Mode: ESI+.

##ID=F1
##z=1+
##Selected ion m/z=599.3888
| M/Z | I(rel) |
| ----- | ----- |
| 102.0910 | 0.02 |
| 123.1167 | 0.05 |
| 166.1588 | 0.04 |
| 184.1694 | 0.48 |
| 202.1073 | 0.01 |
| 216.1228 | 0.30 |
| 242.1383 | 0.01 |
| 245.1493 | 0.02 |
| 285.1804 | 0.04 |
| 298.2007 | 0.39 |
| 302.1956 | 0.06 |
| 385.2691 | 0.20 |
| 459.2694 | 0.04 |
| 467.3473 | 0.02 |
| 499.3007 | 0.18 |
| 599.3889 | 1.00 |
Candidate ion formulas, none certain: C31H55N2O9+ 0.25. Low-mass fragments fit 166.1588 C11H20N+, 123.1167 C9H15+. Retention time: 272 s.

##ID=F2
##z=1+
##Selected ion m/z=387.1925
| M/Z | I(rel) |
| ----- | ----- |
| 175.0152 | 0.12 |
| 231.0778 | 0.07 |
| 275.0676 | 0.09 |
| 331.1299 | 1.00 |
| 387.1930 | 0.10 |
Candidate ion formulas, none certain: C19H32O6P+ 0.14. Mass differences fit C4H8 to 331.1299. Retention time: 279 s.

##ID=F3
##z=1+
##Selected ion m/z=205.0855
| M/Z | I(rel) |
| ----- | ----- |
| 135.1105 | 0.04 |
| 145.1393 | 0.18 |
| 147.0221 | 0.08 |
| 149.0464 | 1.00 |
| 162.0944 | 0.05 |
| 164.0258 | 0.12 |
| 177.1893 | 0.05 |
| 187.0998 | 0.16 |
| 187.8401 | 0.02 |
Ion formula probably C12H13O3+. A better scan would help confirm this. Much of the strong signal is not assigned to this ion. Retention time: 228 s.

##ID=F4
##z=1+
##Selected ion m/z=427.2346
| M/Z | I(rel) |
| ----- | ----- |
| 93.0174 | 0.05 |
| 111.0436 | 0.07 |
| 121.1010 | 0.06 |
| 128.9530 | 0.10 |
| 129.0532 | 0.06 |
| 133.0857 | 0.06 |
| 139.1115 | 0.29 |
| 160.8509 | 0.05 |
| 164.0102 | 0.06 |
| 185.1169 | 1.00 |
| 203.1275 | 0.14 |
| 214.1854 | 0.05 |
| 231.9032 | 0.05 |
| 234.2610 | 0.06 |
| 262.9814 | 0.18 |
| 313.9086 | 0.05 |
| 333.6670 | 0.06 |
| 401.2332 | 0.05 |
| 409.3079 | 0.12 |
Low-mass fragments fit 139.1115 C9H15O+, 133.0857 C6H13O3+, 121.1010 C9H13+, 111.0436 C6H7O2+. Retention time: 295 s.

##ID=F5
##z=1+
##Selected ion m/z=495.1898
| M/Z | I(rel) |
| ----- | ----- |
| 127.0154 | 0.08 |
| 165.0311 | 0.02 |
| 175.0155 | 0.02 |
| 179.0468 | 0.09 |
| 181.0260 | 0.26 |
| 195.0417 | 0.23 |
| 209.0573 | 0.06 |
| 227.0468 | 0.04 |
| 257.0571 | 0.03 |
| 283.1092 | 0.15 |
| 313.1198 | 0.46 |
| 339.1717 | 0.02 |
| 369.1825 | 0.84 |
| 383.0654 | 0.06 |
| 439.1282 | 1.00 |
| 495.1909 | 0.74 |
Candidate ion formulas, none certain: C21H37O9P2+ 0.57. The first would be C21H36O9P2 as [M+H]+. Under C21H37O9P2+: peaks explained: 439.1282 C17H29O9P2+, 383.0654 C13H21O9P2+, 369.1825 C19H30O5P+, 313.1198 C15H22O5P+, 283.1092 C14H20O4P+, 227.0468 C10H12O4P+, 209.0573 C7H14O5P+, 195.0417 C6H12O5P+, 181.0260 C5H10O5P+, 179.0468 C6H12O4P+, 127.0154 C2H8O4P+. Mass differences fit C4H8 to 439.1282. Retention time: 266 s.

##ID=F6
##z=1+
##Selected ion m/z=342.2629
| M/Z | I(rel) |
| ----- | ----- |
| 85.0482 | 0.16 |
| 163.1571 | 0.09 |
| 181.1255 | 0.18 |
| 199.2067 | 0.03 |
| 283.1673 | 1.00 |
Ion formula probably C19H36NO4+. A better scan would help confirm this. Much of the strong signal is not assigned to this ion. Retention time: 223 s.

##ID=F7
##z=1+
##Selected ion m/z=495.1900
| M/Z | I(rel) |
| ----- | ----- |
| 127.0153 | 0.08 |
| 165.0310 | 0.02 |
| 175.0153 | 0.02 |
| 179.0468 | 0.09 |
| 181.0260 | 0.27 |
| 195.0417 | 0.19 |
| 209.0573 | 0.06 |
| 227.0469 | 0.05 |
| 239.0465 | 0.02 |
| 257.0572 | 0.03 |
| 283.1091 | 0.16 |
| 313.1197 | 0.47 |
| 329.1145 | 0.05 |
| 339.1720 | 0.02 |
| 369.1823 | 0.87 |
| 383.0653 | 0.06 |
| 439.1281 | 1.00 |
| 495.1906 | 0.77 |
Candidate ion formulas, none certain: C21H37O9P2+ 0.50. Mass differences fit C4H8 to 439.1281. Retention time: 259 s.

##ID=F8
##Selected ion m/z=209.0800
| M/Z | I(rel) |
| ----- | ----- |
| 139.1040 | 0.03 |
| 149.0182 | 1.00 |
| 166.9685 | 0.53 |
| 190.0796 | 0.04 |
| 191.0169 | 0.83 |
Ion formula probably C11H13O4+. A better scan would help confirm this. Much of the strong signal is not assigned to this ion. Retention time: 288 s.

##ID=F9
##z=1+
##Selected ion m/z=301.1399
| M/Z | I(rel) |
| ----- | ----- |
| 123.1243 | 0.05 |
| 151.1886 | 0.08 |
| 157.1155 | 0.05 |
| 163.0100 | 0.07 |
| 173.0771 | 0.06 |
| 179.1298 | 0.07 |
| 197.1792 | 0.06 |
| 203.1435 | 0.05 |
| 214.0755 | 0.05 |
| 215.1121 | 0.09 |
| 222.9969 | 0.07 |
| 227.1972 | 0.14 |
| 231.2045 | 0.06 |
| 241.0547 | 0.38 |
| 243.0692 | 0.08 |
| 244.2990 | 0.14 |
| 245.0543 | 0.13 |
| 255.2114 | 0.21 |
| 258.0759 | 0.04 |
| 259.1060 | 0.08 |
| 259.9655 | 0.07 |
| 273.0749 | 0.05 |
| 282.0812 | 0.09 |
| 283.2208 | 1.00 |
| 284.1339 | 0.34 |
The ion is C16H22NaO4+. Another ion of the same compound would help confirm this. Retention time: 246 s.

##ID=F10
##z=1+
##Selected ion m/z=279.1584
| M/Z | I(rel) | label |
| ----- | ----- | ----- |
| 140.0650 | 0.02 |  |
| 146.9828 | 0.02 |  |
| 149.0231 | 1.00 | C8H5O3+ (C8H18O lost) |
| 202.0361 | 0.02 |  |
| 261.2199 | 0.03 |  |
C16H23O4+; most likely C16H22O4 as [M+H]+. No structure assigned. A better scan would help confirm this. (p = 0.72). Retention time: 248 s.
Structure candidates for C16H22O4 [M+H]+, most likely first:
- Dibutyl phthalate, CCCCOC(=O)c1ccccc1C(=O)OCCCC 25%
- Diisobutyl phthalate, CC(C)COC(=O)c1ccccc1C(=O)OCC(C)C 6%
- Octyl hydrogen phthalate, CCCCCCCCOC(=O)c1ccccc1C(=O)O 5%
- something else 64%

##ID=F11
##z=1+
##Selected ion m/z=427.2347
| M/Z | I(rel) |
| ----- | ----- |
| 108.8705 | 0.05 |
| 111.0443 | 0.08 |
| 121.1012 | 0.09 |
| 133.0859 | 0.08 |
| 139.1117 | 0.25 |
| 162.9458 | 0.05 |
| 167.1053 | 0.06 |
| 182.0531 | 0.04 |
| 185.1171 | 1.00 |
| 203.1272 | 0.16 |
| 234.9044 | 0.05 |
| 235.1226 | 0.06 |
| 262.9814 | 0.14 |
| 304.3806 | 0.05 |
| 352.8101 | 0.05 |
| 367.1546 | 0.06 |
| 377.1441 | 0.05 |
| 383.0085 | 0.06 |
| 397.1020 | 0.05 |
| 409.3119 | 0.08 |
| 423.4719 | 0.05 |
Low-mass fragments fit 139.1117 C9H15O+, 133.0859 C6H13O3+, 121.1012 C9H13+, 111.0443 C6H7O2+. Retention time: 286 s.

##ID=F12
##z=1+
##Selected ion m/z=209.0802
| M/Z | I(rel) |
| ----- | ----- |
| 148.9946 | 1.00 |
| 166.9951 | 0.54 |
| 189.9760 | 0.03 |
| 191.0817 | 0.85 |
Reads as calcium adduct ion (CaC5H17N2O4+). A better scan would help confirm this. (p = 0.71). Retention time: 226 s.

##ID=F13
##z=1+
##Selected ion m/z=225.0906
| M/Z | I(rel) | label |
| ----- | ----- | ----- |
| 105.0332 | 0.06 | C7H5O+ (C8H8O lost) |
| 165.0698 | 0.24 | C13H9+ (C2H4O2 lost) |
| 197.0960 | 1.00 | C14H13O+ (CO lost) |
| 225.0909 | 0.60 | precursor |
[M+H-H2O]+ of C15H14O3; best candidate, uncertain: methyl 2-hydroxy-2,2-diphenylacetate, COC(=O)C(O)(c1ccccc1)c1ccccc1. (p = 0.69). Retention time: 253 s.
Structure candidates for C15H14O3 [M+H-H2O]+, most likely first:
- methyl 2-hydroxy-2,2-diphenylacetate, COC(=O)C(O)(c1ccccc1)c1ccccc1 69%
- something else 31%

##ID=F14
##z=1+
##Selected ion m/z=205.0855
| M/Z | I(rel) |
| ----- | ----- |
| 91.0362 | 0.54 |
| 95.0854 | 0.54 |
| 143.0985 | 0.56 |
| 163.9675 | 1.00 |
Ion formula probably C12H13O3+. A better scan would help confirm this. Retention time: 254 s.

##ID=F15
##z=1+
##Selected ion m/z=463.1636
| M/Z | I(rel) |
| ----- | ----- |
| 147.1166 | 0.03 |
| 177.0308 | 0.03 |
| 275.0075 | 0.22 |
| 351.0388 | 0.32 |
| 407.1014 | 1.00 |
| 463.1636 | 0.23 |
Candidate ion formulas, none certain: C20H33O8P2+ 0.16. Mass differences fit C4H8 to 407.1014. Retention time: 267 s.

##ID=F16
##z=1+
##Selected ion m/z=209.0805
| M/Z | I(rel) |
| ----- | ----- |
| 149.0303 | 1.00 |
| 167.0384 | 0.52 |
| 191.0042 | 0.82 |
Ion formula probably C11H13O4+. A better scan would help confirm this. Much of the strong signal is not assigned to this ion. Retention time: 243 s.

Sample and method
Sample origin: Homo sapiens
Instrument: LTQ Velos ETD
Material: blood plasma
Clinical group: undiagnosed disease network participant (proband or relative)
Method: LC-MS/MS lipidomics, positive mode
Title: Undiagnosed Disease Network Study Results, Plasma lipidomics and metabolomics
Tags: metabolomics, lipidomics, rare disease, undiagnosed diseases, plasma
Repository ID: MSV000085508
